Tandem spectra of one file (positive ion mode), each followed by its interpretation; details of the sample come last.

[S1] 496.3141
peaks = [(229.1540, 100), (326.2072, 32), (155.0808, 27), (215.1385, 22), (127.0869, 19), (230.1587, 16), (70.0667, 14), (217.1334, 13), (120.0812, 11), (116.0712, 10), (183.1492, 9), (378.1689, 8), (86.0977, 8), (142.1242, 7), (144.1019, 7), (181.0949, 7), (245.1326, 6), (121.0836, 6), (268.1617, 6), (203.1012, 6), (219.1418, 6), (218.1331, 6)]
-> Ion C24H42N5O6+, likely [M+H]+ of C24H41N5O6; structure open. Likely class: Polypeptides. A better scan would help confirm this. Confidence 0.85. Elutes at 3.5 min.
Annotated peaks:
  116.0712 = C5H10NO2+
  120.0812 = C8H10N+
  127.0869 = C6H11N2O+
  144.1019 = C7H14NO2+
  155.0808 = C5H9N5O+•
  183.1492 = C10H19N2O+
  217.1334 = C13H17N2O+
  245.1326 = C19H17+
  268.1617 = C8H22N5O5+
  326.2072 = C16H28N3O4+ (loss of C8H14N2O2)

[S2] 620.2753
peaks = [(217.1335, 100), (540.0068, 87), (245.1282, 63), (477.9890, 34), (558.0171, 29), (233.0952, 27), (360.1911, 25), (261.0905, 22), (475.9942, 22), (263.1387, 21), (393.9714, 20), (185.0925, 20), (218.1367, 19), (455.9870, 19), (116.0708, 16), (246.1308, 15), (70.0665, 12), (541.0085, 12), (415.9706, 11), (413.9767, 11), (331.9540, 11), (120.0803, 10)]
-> Ion C29H42N5O8S+, likely [M+H]+ of C29H41N5O8S; structure open. Likely class: Polypeptides. A better scan would help confirm this. Confidence 0.90. Elutes at 3.6 min.
Structure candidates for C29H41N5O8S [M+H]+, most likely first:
  CSCCC(NC(=O)C(N)CCC(=O)O)C(=O)N1CCCC1C(=O)NC(Cc1ccccc1)C(=O)N1CCCC1C(=O)O (in silico) (0.10)
  not listed (0.90)
Annotated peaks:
  116.0708 = C5H10NO2+
  120.0803 = C8H10N+
  185.0925 = C8H13N2O3+
  217.1335 = C13H17N2O+
  245.1282 = C14H17N2O2+
  261.0905 = C10H17N2O4S+
  360.1911 = C11H30N5O6S+

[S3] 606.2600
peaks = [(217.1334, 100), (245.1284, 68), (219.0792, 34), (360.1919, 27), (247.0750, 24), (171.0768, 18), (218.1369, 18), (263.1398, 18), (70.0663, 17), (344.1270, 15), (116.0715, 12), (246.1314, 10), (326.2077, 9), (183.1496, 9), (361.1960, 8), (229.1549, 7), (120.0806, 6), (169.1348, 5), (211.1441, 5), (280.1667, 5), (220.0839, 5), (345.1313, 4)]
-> Ion C28H40N5O8S+, likely [M+H]+ of C28H39N5O8S; structure open. Confidence 0.88. Elutes at 3.6 min.
Structure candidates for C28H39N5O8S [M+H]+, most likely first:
  CSCCC(NC(=O)C(N)CC(=O)O)C(=O)N1CCCC1C(=O)NC(Cc1ccccc1)C(=O)N1CCCC1C(=O)O (in silico) (0.19)
  CSCCC(N)C(=O)NC(CC(=O)O)C(=O)N1CCCC1C(=O)NC(Cc1ccccc1)C(=O)N1CCCC1C(=O)O (in silico) (0.03)
  not listed (0.78)
Annotated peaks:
  70.0663 = C4H8N+
  116.0715 = C5H10NO2+
  120.0806 = C8H10N+
  169.1348 = C9H17N2O+
  171.0768 = C7H11N2O3+
  183.1496 = C10H19N2O+
  211.1441 = C11H19N2O2+
  217.1334 = C13H17N2O+
  229.1549 = C11H21N2O3+
  245.1284 = C14H17N2O2+
  263.1398 = C14H19N2O3+
  280.1667 = C14H22N3O3+
  326.2077 = C16H28N3O4+
  344.1270 = C19H20O6+•

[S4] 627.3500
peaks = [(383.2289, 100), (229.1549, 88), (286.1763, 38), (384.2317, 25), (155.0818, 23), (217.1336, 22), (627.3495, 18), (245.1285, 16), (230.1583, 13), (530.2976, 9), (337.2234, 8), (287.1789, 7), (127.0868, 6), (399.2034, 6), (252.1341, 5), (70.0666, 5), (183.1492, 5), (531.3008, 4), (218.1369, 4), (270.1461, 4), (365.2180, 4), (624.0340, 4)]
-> [M+H]+ of C32H46N6O7; probably Isoleucine, L-prolyl-phenylalanyl-prolylglycyl-prolyl-, CCC(C)C(NC(=O)C1CCCN1C(=O)CNC(=O)C1CCCN1C(=O)C(Cc1ccccc1)NC(=O)C1CCCN1)C(=O)O or a near isomer. Confidence 0.71. Elutes at 3.6 min.
Structure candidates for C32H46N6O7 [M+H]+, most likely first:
  Isoleucine, L-prolyl-phenylalanyl-prolylglycyl-prolyl-, CCC(C)C(NC(=O)C1CCCN1C(=O)CNC(=O)C1CCCN1C(=O)C(Cc1ccccc1)NC(=O)C1CCCN1)C(=O)O (0.71)
  CC(C)CC(NC(=O)C1CCCN1C(=O)CNC(=O)C1CCCN1C(=O)C(Cc1ccccc1)NC(=O)C1CCCN1)C(=O)O (in silico) (0.03)
  not listed (0.26)
Annotated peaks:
  127.0868 = C6H11N2O+
  155.0818 = C7H11N2O2+
  183.1492 = C10H19N2O+
  217.1336 = C13H17N2O+
  229.1549 = C11H21N2O3+
  245.1285 = C14H17N2O2+
  252.1341 = C12H18N3O3+
  286.1763 = C13H24N3O4+
  383.2289 = C18H31N4O5+
  399.2034 = C21H27N4O4+
  530.2976 = C27H40N5O6+ (loss of C5H7NO)
  627.3495 = C32H47N6O7+ (precursor)

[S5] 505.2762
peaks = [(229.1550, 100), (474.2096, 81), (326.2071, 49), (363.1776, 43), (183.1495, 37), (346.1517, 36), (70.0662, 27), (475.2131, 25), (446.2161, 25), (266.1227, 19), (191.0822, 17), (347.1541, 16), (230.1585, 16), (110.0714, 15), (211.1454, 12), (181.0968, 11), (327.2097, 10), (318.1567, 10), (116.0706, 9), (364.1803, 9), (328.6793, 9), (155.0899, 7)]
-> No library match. No confident formula. By mass alone: 116.0706 C5H10NO2+, 110.0714 C5H8N3+. Commonly read as 110.0714 (histidine immonium), though other structures fit. Elutes at 3.6 min.

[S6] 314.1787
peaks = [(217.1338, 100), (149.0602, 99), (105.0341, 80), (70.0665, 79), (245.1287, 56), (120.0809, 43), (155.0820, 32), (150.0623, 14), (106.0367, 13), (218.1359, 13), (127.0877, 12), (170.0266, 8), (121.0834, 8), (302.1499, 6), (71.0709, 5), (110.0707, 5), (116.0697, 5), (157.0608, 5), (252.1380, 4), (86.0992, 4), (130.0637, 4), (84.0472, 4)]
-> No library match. No confident formula. By mass alone: 120.0809 C8H10N+. Commonly read as 120.0809 (phenylalanine immonium), though other structures fit. Elutes at 3.6 min.

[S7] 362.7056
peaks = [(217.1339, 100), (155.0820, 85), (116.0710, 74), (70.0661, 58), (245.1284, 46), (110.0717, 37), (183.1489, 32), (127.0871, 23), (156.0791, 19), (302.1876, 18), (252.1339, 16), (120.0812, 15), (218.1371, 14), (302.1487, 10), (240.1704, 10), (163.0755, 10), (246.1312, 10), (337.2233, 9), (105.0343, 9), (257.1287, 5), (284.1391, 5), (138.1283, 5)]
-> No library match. No confident formula. By mass alone: 155.0820 C7H11N2O2+, 138.1283 C9H16N+, 127.0871 C6H11N2O+, 120.0812 C8H10N+, 116.0710 C5H10NO2+, 110.0717 C5H8N3+. Commonly read as 110.0717 (histidine immonium), though other structures fit. Elutes at 3.7 min.

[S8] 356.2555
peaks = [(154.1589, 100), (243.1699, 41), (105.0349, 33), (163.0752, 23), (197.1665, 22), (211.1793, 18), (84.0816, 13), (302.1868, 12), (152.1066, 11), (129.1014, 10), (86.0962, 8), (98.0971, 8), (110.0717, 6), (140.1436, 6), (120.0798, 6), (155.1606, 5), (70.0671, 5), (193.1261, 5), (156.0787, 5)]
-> Ion C18H34N3O4+, likely [M+H]+ of C18H33N3O4; structure open. Likely class: Carboxylic acids and derivatives. Confidence 0.73. Elutes at 3.8 min.
Annotated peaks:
  84.0816 = C5H10N+
  86.0962 = C5H12N+
  98.0971 = C6H12N+
  110.0717 = C5H8N3+
  140.1436 = C9H18N+
  152.1066 = C9H14NO+
  154.1589 = C10H20N+
  163.0752 = C10H11O2+ (loss of C8H23N3O2)

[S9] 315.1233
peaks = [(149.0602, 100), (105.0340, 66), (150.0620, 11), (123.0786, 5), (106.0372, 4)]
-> [M+H]+ of C18H18O5, probably Diethylene glycol dibenzoate, O=C(OCCOCCOC(=O)c1ccccc1)c1ccccc1. Confidence 0.84. Elutes at 3.8 min.
Structure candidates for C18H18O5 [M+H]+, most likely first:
  Diethylene glycol dibenzoate, O=C(OCCOCCOC(=O)c1ccccc1)c1ccccc1 (0.84)
  not listed (0.16)
Annotated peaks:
  105.0340 = C7H5O+ benzoyl
  149.0602 = C9H9O2+ (*CCOC(=O)c1ccccc1)

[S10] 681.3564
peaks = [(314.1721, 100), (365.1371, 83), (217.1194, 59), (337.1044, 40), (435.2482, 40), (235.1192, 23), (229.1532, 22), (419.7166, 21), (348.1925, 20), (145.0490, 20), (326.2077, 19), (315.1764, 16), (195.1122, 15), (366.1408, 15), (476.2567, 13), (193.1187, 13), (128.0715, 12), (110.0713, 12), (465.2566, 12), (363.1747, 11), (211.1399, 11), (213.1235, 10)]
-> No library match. No confident formula. By mass alone: 110.0713 C5H8N3+. Elutes at 3.8 min.

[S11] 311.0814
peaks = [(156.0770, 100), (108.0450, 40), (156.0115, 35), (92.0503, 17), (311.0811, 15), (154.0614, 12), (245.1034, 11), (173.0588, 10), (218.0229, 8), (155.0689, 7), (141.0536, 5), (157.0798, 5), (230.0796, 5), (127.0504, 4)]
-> [M+H]+ of C12H14N4O4S, probably Sulfadimethoxine, COc1cc(NS(=O)(=O)c2ccc(N)cc2)nc(OC)n1. Likely class: Benzene and substituted derivatives. Confidence 0.79. Elutes at 3.9 min.
Structure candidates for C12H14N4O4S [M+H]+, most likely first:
  Sulfadimethoxine, COc1cc(NS(=O)(=O)c2ccc(N)cc2)nc(OC)n1 (0.79)
  sulphamoprine, COc1cc(OC)nc(NS(=O)(=O)c2ccc(N)cc2)n1 (0.09)
  Sulfadoxine, COc1ncnc(NS(=O)(=O)c2ccc(N)cc2)c1OC (0.05)
  not listed (0.07)
Annotated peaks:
  92.0503 = C6H6N+ (*c1ccc(N)cc1)
  108.0450 = C6H6NO+
  127.0504 = C5H7N2O2+ (loss of C7H8N2O2S)
  154.0614 = C6H8N3O2+ (*Nc1cc(OC)nc(OC)n1)
  156.0115 = C6H6NO2S+ (*S(=O)(=O)c1ccc(N)cc1)
  156.0770 = C6H10N3O2+ (*Nc1cc(OC)nc(OC)n1)
  173.0588 = C9H7N3O+•
  218.0229 = C6H8N3O4S+ (*S(=O)(=O)Nc1cc(OC)nc(OC)n1)
  245.1034 = C12H13N4O2+ (loss of H2O2S)
  311.0811 = C12H15N4O4S+ (precursor)

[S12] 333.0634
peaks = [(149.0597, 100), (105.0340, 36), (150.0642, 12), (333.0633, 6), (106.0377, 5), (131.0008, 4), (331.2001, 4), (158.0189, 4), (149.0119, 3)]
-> [M+Na]+ of C12H14N4O4S, probably Sulfadimethoxine, COc1cc(NS(=O)(=O)c2ccc(N)cc2)nc(OC)n1. Likely class: Benzene and substituted derivatives. Another ion of the same compound would help confirm this. Confidence 0.74. Elutes at 3.9 min.
Annotated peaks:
  105.0340 = C7H5O+
  149.0597 = C9H9O2+ (loss of C3H5N4NaO2S)
  333.0633 = C12H14N4NaO4S+ (precursor)

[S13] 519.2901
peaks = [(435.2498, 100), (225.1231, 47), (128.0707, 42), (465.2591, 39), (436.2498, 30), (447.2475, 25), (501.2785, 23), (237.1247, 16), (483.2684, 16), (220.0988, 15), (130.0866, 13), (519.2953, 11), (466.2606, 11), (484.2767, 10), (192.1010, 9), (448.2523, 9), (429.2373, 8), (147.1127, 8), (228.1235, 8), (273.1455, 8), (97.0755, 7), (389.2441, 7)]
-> Ion C24H43N2O10+, likely [M+H]+ of C24H42N2O10; structure open. Confidence 0.77. Elutes at 4.0 min.
Annotated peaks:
  97.0755 = C5H9N2+
  128.0707 = C6H10NO2+
  130.0866 = C6H12NO2+
  147.1127 = C6H15N2O2+
  225.1231 = C11H17N2O3+
  228.1235 = C11H18NO4+
  237.1247 = C12H17N2O3+
  273.1455 = C12H21N2O5+
  389.2441 = C22H33N2O4+ (loss of C2H10O6)
  435.2498 = C23H35N2O6+ (loss of CH8O4)
  447.2475 = C21H37NO9+•
  519.2953 = C24H43N2O10+ (precursor)

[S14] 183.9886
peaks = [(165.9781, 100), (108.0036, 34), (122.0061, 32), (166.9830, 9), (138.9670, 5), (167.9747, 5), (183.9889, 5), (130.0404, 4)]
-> [M+H]+ of C7H5NOS2; best candidate, uncertain: 2-hydroxysulfanyl-1,3-benzothiazole, OSc1nc2ccccc2s1. Confidence 0.60. Elutes at 4.1 min.
Structure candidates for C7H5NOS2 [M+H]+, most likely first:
  2-hydroxysulfanyl-1,3-benzothiazole, OSc1nc2ccccc2s1 (0.60)
  not listed (0.40)
Annotated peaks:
  108.0036 = C6H4S+•
  122.0061 = C6H4NS+ (loss of CH2OS)
  165.9781 = C7H4NS2+ (loss of H2O)
  183.9889 = C7H6NOS2+ (precursor)

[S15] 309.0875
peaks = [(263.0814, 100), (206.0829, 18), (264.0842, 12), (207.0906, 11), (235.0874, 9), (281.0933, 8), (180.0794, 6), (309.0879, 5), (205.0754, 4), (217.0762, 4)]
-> [M+H]+ of C17H12N2O4, probably Flazin, O=C(O)c1cc2c([nH]c3ccccc32)c(-c2ccc(CO)o2)n1. Likely class: Harmala alkaloids. Confidence 0.81. Elutes at 4.1 min.
Structure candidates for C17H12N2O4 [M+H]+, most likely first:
  Flazin, O=C(O)c1cc2c([nH]c3ccccc32)c(-c2ccc(CO)o2)n1 (0.81)
  not listed (0.19)
Annotated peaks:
  235.0874 = C15H11N2O+ (loss of C2H2O3)
  263.0814 = C16H11N2O2+ (loss of CH2O2)
  281.0933 = C16H13N2O3+ (loss of CO)
  309.0879 = C17H13N2O4+ (precursor)

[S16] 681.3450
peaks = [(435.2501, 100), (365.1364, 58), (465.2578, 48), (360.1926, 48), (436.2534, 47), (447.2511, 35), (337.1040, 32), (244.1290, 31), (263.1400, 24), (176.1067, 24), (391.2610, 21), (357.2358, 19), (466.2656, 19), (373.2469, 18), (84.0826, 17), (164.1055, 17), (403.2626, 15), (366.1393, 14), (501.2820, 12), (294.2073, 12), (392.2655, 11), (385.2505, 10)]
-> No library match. No confident formula. Losses from the precursor: C6H12O6 to 501.2820. Elutes at 4.1 min.

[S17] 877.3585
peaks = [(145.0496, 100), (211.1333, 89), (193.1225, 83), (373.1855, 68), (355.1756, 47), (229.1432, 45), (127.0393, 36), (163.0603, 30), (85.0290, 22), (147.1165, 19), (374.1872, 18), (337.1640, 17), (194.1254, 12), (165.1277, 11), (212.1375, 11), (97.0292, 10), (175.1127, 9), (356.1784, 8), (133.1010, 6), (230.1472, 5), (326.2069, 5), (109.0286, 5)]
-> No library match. No confident formula. By mass alone: 165.1277 C11H17O+, 163.0603 C6H11O5+, 133.1010 C10H13+, 127.0393 C6H7O3+, 109.0286 C6H5O2+, 85.0290 C4H5O2+. Commonly read as 163.0603 (hexose oxonium), though other structures fit. Elutes at 4.1 min.

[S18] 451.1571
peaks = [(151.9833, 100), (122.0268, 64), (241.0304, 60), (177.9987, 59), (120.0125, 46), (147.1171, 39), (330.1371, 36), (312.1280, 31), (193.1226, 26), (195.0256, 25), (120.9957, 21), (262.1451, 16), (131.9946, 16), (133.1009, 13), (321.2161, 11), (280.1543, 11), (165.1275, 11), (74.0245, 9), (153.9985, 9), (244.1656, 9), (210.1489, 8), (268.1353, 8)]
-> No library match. No confident formula. By mass alone: 165.1275 C11H17O+, 147.1171 C11H15+. Elutes at 4.2 min.

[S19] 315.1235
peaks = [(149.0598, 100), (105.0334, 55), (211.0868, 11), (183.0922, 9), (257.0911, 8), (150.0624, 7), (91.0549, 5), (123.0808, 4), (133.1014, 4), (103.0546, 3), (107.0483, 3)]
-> [M+H]+ of C18H18O5, probably Diethylene glycol dibenzoate, O=C(OCCOCCOC(=O)c1ccccc1)c1ccccc1. Confidence 0.81. Elutes at 4.3 min.
Structure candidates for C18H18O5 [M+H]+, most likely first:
  Diethylene glycol dibenzoate, O=C(OCCOCCOC(=O)c1ccccc1)c1ccccc1 (0.81)
  not listed (0.19)
Annotated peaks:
  91.0549 = C7H7+
  105.0334 = C7H5O+ benzoyl
  123.0808 = C8H11O+ (loss of C10H8O4)
  133.1014 = C10H13+ (loss of C8H6O5)
  149.0598 = C9H9O2+ (*CCOC(=O)c1ccccc1)

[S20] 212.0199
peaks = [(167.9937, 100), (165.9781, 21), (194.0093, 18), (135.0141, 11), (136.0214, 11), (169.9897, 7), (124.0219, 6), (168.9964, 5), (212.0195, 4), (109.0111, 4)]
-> [M+H]+ of C9H9NOS2; a weak lead is 2-(1,3-benzothiazol-2-ylsulfanyl)ethanol, OCCSc1nc2ccccc2s1 or something close to it. Likely class: Benzothiazoles. Confidence 0.52. Elutes at 4.3 min.
Structure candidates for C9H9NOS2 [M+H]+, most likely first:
  2-(1,3-benzothiazol-2-ylsulfanyl)ethanol, OCCSc1nc2ccccc2s1 (0.42)
  1-(1,3-benzothiazol-2-ylsulfanyl)ethanol, CC(O)Sc1nc2ccccc2s1 (0.03)
  2-(2,1-benzothiazol-3-ylsulfanyl)ethanol, OCCSc1snc2ccccc12 (0.03)
  not listed (0.52)
Annotated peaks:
  124.0219 = C6H6NS+ (loss of C3H4OS)
  135.0141 = C7H5NS+•
  136.0214 = C7H6NS+ (loss of C2H4OS)
  165.9781 = C7H4NS2+ (loss of C2H6O)
  167.9937 = C7H6NS2+ (loss of C2H4O)
  194.0093 = C9H8NS2+ (loss of H2O)
  212.0195 = C9H10NOS2+ (precursor)

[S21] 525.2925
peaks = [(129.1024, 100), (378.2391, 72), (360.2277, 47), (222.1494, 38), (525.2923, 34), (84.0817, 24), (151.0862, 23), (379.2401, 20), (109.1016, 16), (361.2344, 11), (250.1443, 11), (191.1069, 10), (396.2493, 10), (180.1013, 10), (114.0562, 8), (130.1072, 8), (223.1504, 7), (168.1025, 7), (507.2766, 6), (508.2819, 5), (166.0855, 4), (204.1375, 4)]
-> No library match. No confident formula. By mass alone: 168.1025 C9H14NO2+, 129.1024 C6H13N2O+, 109.1016 C8H13+. Elutes at 4.3 min.

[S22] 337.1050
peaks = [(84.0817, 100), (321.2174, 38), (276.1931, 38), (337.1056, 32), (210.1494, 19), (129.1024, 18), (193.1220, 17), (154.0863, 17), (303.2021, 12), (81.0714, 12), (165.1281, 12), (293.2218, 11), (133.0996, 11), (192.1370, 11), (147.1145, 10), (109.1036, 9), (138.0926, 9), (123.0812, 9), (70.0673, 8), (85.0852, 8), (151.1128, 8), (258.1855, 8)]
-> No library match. No confident formula. By mass alone: 165.1281 C11H17O+, 154.0863 C8H12NO2+, 129.1024 C6H13N2O+, 123.0812 C8H11O+. Elutes at 4.4 min.

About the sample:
Organism or sample type: Homo sapiens
Instrument: maXis
Material: milk feed
Clinical group: preterm infant
Method: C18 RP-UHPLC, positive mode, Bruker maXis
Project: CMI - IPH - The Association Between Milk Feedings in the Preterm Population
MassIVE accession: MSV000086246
